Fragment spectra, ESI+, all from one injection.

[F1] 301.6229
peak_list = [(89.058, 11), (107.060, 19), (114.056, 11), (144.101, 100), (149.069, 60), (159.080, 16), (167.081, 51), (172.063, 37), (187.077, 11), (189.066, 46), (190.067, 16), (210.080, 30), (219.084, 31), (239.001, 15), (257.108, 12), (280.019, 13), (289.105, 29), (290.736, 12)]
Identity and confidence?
Small ions: 89.058 C4H9O2+. Formula: undetermined. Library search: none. Eluted at 2.7 min.

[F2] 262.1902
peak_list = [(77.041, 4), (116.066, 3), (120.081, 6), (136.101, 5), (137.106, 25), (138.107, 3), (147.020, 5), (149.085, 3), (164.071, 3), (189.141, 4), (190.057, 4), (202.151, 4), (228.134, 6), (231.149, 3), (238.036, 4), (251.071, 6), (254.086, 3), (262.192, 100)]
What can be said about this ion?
Small ions: 120.081 C8H10N+. Formula: undetermined. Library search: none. Eluted at 2.7 min.

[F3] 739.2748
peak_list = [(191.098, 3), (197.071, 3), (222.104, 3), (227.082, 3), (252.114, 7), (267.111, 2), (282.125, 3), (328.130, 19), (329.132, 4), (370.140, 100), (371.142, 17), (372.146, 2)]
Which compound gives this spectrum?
C32H41F2N6O12+; most likely C16H20FN3O6 as [2M+H]+. No structure assigned. Another ion of the same compound would help confirm this. Estimated probability 0.73. Eluted at 2.8 min.

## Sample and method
Source: Homo sapiens
Instrument: maXis
Study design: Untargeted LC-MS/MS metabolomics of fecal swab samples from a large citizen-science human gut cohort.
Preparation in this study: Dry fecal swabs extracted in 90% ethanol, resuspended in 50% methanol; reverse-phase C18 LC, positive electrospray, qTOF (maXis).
Clinical group: unhealthy (not otherwise specified)
Material: feces
Extract: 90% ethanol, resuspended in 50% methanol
Data set: AmericanGut3K dataset
Keywords: Fecal
